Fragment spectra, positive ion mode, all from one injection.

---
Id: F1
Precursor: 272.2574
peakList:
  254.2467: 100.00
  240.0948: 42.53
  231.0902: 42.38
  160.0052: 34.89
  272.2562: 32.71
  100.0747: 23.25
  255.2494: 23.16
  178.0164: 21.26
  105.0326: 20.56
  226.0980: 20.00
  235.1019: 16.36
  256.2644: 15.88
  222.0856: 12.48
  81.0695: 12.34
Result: Ion formula C16H34NO2+; adduct and structure open. Some main peaks are unassigned, so the spectrum may be mixed. Retention 329 s.

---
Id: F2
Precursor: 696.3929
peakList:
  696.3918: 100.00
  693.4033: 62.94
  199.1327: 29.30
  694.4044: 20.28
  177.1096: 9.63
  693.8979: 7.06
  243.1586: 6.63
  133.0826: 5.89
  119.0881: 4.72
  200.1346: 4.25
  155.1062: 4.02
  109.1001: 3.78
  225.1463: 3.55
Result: By mass alone: 155.1062 C9H15O2+, 109.1001 C8H13+. Retention 306 s.

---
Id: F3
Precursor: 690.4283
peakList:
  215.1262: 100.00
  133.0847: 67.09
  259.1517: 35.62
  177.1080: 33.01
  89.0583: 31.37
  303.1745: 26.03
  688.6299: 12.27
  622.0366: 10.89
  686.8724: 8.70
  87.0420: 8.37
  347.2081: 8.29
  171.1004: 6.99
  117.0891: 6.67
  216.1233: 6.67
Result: Likely formula C31H60O15 ([M+NH4]+, ion C31H64NO15+). This scan alone may not settle the call. Confidence 0.88. Retention 279 s.
Annotated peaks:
  m/z 89.0583 C4H9O2+
  m/z 133.0847 C6H13O3+
  m/z 171.1004 C9H15O3+
  m/z 215.1262 C11H19O4+
  m/z 259.1517 C13H23O5+
Candidates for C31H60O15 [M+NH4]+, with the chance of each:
  O=C(O)CCCCCCCC(=O)OCCOCCOCCOCCOCCOCCOCCOCCOCCOCCOCCO (in silico) 16%
  none of these 84%

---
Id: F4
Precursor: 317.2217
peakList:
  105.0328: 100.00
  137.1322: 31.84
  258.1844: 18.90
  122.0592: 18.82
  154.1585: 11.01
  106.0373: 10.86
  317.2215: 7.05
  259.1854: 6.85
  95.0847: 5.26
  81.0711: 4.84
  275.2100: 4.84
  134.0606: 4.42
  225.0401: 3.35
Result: Tentative composition C19H29N2O2+. Confidence 0.57. Retention 283 s.
Annotated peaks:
  m/z 95.0847 C7H11+
  m/z 105.0328 C7H5O+
  m/z 122.0592 C7H8NO+
  m/z 137.1322 C10H17+
  m/z 154.1585 C10H20N+
  m/z 258.1844 C17H24NO+
  m/z 275.2100 C17H27N2O+
  m/z 317.2215 C19H29N2O2+ precursor

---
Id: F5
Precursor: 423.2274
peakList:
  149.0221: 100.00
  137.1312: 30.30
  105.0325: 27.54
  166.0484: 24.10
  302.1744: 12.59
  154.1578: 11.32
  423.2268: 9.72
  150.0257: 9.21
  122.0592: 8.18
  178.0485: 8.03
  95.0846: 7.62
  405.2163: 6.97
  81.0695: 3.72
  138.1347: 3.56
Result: Likely formula C25H30N2O4 ([M+H]+, ion C25H31N2O4+). Class: Benzene and substituted derivatives. Confidence 0.90. Retention 316 s.
Annotated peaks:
  m/z 95.0846 C7H11+
  m/z 105.0325 C7H5O+
  m/z 122.0592 C7H8NO+
  m/z 137.1312 C10H17+
  m/z 149.0221 C8H5O3+
  m/z 154.1578 C10H20N+
  m/z 166.0484 C8H8NO3+
  m/z 178.0485 C9H8NO3+
  m/z 302.1744 C18H24NO3+
  m/z 405.2163 C25H29N2O3+
  m/z 423.2268 C25H31N2O4+ precursor

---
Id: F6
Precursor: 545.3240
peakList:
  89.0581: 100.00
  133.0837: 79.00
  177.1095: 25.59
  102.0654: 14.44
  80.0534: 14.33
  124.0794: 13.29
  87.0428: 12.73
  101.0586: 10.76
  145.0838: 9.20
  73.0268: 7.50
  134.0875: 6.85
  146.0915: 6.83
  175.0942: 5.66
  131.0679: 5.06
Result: By mass alone: 146.0915 C5H12N3O2+, 102.0654 C3H8N3O+. Retention 265 s.

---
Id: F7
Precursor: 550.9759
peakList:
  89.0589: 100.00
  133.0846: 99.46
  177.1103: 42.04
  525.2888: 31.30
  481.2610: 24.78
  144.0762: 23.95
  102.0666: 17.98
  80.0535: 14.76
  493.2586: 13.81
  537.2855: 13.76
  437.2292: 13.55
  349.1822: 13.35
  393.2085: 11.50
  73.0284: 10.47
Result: By mass alone: 144.0762 C5H10N3O2+, 89.0589 C4H9O2+, 73.0284 C3H5O2+. Commonly read as 89.0589 (polyethylene glycol unit), though other structures fit. Retention 265 s.

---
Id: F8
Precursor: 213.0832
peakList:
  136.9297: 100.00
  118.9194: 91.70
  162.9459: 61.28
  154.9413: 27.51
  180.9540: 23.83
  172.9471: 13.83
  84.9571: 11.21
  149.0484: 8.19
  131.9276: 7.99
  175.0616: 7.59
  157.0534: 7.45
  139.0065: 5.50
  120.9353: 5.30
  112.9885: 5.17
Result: Reads as inorganic or metal-containing ion. Confidence 0.80. Retention 273 s.

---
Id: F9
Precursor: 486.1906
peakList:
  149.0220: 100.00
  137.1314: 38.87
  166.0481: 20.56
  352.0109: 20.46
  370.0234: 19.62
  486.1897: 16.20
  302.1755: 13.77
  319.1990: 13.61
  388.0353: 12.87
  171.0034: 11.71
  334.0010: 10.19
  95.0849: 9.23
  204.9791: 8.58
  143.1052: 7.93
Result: By mass alone: 137.1314 C10H17+, 95.0849 C7H11+. Retention 295 s.

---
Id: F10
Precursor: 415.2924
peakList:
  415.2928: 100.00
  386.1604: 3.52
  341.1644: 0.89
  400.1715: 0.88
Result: Ion formula C23H40N2NaO3+; adduct and structure open. This ion alone may not settle the call. Retention 319 s.

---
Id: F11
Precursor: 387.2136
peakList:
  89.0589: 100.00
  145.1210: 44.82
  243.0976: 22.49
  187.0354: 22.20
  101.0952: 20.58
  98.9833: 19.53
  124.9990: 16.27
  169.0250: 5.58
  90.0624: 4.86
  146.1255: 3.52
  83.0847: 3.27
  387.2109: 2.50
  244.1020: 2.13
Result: [M+H]+ of C16H35O8P, probably bis[2-(2-butoxyethoxy)ethyl] hydrogen phosphate, CCCCOCCOCCOP(=O)(O)OCCOCCOCCCC. Class: Organic phosphoric acids and derivatives. Confidence 0.70. Retention 270 s.
Annotated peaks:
  m/z 89.0589 C4H9O2+
  m/z 98.9833 H4O4P+
  m/z 101.0952 C6H13O+ (piece *CCOCCCC)
  m/z 124.9990 C2H6O4P+
  m/z 145.1210 C8H17O2+ (piece *CCOCCOCCCC)
  m/z 169.0250 C4H10O5P+
  m/z 187.0354 C4H12O6P+
  m/z 243.0976 C8H20O6P+ (piece *OP(=O)(O)OCCOCCOCCCC)
  m/z 387.2109 C16H36O8P+ precursor
Candidates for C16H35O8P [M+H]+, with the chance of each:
  bis[2-(2-butoxyethoxy)ethyl] hydrogen phosphate, CCCCOCCOCCOP(=O)(O)OCCOCCOCCCC 70%
  none of these 30%

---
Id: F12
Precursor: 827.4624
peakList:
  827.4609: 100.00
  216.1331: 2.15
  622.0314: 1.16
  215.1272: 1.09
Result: Tentative composition C37H72NaO18+. This ion alone may not settle the call. Retention 285 s.

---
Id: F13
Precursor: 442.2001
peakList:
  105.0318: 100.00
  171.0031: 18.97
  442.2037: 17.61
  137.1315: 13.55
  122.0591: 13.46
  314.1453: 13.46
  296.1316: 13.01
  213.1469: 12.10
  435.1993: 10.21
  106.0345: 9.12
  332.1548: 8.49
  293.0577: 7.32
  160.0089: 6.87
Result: By mass alone: 137.1315 C10H17+, 122.0591 C7H8NO+. Retention 318 s.

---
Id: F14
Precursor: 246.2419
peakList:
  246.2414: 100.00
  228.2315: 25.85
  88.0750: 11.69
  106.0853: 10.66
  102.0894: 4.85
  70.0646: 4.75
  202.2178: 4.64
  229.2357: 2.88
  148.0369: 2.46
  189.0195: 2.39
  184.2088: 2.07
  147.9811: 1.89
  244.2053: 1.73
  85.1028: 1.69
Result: Tentative composition C14H32NO2+. This scan alone may not settle the call. Confidence 0.87. Retention 281 s.
Annotated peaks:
  m/z 228.2315 C14H30NO+
  m/z 246.2414 C14H32NO2+ precursor

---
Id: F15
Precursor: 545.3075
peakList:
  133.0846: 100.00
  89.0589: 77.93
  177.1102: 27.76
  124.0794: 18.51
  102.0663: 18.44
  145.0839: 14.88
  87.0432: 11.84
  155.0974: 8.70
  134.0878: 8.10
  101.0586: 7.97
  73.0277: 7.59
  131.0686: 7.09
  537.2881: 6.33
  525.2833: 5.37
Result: By mass alone: 89.0589 C4H9O2+, 87.0432 C4H7O2+, 73.0277 C3H5O2+. Commonly read as 89.0589 (polyethylene glycol unit), though other structures fit. Retention 264 s.

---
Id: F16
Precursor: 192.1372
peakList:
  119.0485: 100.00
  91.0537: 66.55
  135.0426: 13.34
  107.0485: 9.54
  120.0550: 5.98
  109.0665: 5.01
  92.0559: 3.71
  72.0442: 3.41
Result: By mass alone: 120.0550 C6H6N3+, 107.0485 C7H7O+, 91.0537 C7H7+. Commonly read as 91.0537 (benzyl or tropylium), though other structures fit. Retention 295 s.

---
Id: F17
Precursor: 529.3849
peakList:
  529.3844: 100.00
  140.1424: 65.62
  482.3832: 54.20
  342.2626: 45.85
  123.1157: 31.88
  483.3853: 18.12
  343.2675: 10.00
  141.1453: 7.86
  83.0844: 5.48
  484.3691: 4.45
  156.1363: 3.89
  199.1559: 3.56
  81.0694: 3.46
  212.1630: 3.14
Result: Tentative composition C28H53N2O7+. Confidence 0.58. Retention 324 s.
Annotated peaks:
  m/z 81.0694 C6H9+
  m/z 83.0844 C6H11+
  m/z 123.1157 C9H15+
  m/z 140.1424 C9H18N+
  m/z 212.1630 C12H22NO2+
  m/z 342.2626 C19H36NO4+
  m/z 529.3844 C28H53N2O7+ precursor

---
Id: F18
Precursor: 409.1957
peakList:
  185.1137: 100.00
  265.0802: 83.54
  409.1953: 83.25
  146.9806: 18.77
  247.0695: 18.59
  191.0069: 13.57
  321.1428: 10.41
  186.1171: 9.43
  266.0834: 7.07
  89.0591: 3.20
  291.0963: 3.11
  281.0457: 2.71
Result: Tentatively bis[2-(2-butoxyethoxy)ethyl] hydrogen phosphate, CCCCOCCOCCOP(=O)(O)OCCOCCOCCCC (C16H35O8P, [M+Na]+). Class: Organic phosphoric acids and derivatives. Confidence 0.69. Retention 270 s.
Annotated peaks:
  m/z 146.9806 C2H5NaO4P+
  m/z 185.1137 C8H18NaO3+
  m/z 191.0069 C4H9NaO5P+
  m/z 247.0695 C8H17NaO5P+
  m/z 265.0802 C8H19NaO6P+
  m/z 321.1428 C12H27NaO6P+
  m/z 409.1953 C16H35NaO8P+ precursor
Candidates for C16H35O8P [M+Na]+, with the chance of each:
  bis[2-(2-butoxyethoxy)ethyl] hydrogen phosphate, CCCCOCCOCCOP(=O)(O)OCCOCCOCCCC 69%
  none of these 31%

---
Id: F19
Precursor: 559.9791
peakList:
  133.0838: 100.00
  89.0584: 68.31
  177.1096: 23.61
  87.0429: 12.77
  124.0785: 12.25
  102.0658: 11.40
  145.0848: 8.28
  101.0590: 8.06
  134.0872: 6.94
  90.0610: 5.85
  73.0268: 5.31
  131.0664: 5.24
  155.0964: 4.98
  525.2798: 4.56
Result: By mass alone: 145.0848 C7H13O3+, 102.0658 C3H8N3O+, 101.0590 C5H9O2+. Retention 266 s.

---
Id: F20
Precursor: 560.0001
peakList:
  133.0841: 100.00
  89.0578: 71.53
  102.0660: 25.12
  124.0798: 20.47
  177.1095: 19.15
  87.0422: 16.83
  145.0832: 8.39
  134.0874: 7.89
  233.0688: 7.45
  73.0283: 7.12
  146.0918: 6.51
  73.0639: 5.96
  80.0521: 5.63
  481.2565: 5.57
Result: By mass alone: 146.0918 C5H12N3O2+, 102.0660 C3H8N3O+, 73.0283 C3H5O2+. Retention 267 s.

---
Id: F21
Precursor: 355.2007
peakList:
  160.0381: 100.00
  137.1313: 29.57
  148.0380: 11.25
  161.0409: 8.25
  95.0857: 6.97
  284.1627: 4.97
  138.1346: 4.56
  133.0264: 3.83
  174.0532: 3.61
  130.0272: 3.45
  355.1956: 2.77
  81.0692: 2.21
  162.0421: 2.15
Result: Tentative composition C21H27N2O3+. Class: Isoindoles and derivatives. Confidence 0.85. Retention 339 s.
Annotated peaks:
  m/z 95.0857 C7H11+
  m/z 137.1313 C10H17+
  m/z 148.0380 C8H6NO2+
  m/z 160.0381 C9H6NO2+
  m/z 284.1627 C18H22NO2+
  m/z 355.1956 C21H27N2O3+ precursor

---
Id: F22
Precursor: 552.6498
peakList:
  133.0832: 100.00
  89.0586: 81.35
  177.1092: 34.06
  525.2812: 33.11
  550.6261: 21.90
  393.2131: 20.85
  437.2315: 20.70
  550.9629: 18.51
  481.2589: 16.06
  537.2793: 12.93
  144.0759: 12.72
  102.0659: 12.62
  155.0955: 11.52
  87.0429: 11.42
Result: By mass alone: 144.0759 C5H10N3O2+, 102.0659 C3H8N3O+. Retention 265 s.

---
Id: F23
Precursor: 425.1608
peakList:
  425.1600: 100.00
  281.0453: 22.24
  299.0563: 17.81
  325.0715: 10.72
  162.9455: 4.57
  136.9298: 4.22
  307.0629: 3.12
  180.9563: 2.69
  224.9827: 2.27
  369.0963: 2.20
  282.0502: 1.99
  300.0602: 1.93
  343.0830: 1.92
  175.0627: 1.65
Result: Reads as metal adduct ion. Confidence 0.51. Retention 271 s.

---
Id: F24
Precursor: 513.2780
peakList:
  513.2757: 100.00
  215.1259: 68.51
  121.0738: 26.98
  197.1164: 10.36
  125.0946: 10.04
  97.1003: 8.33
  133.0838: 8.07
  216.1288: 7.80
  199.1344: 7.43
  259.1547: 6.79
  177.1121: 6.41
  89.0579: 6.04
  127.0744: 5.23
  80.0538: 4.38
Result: By mass alone: 127.0744 C7H11O2+, 97.1003 C7H13+. Retention 291 s.

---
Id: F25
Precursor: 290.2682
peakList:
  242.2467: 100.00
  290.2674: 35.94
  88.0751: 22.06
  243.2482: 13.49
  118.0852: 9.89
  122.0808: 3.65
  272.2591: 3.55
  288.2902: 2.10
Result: Tentative composition C16H36NO3+. This scan alone may not settle the call. Confidence 0.78. Retention 325 s.
Annotated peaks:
  m/z 88.0751 C4H10NO+
  m/z 118.0852 C5H12NO2+
  m/z 242.2467 C15H32NO+
  m/z 290.2674 C16H36NO3+ precursor
Candidates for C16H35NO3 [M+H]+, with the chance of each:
  N,N-bis(2-hydroxyethyl)dodecan-1-amine oxide, CCCCCCCCCCCC[N+]([O-])(CCO)CCO 29%
  none of these 71%

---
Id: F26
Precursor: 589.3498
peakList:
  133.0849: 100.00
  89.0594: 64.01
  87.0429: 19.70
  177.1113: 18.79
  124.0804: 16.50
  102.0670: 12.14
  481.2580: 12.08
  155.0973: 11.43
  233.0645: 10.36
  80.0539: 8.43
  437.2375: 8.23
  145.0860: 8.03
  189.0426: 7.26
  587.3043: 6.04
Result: By mass alone: 133.0849 C6H13O3+, 89.0594 C4H9O2+. Commonly read as 133.0849 (polyethylene glycol unit), 89.0594 (polyethylene glycol unit), though other structures fit. Retention 269 s.

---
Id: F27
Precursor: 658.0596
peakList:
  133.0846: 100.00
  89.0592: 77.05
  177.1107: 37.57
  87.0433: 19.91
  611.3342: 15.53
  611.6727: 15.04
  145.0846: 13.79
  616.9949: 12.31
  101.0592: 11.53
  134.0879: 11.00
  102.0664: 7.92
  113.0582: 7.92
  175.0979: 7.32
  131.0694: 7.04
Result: By mass alone: 131.0694 C6H11O3+, 101.0592 C5H9O2+, 89.0592 C4H9O2+, 87.0433 C4H7O2+. Commonly read as 89.0592 (polyethylene glycol unit), though other structures fit. Retention 268 s.

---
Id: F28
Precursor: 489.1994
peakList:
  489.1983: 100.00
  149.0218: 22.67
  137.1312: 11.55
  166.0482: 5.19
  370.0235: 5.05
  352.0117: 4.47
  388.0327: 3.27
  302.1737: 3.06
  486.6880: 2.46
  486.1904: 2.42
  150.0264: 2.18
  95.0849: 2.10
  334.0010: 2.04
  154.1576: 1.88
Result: Likely formula C26H30N2O6 ([M+Na]+, ion C26H30N2NaO6+). This ion alone may not settle the call. Confidence 0.87. Retention 295 s.
Annotated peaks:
  m/z 95.0849 C7H11+
  m/z 137.1312 C10H17+
  m/z 149.0218 C8H5O3+
  m/z 154.1576 C10H20N+
  m/z 166.0482 C8H8NO3+
  m/z 302.1737 C18H24NO3+
  m/z 489.1983 C26H30N2NaO6+ precursor

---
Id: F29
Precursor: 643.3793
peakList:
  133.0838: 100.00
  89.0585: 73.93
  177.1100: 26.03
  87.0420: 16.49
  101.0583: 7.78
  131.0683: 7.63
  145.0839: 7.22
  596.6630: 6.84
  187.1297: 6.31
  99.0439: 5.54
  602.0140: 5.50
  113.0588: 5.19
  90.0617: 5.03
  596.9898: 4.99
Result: By mass alone: 113.0588 C6H9O2+, 99.0439 C5H7O2+. Retention 267 s.

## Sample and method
Source given for the study: Marine Sediment
Instrument: impact
Study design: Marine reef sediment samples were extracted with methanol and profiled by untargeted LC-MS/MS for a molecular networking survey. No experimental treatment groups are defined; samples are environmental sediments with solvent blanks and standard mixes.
Extract: 50% methanol
Material: marine reef sediment
Method: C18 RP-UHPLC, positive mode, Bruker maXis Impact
Dataset: SEED Sediment Samples Dec 2018
MassIVE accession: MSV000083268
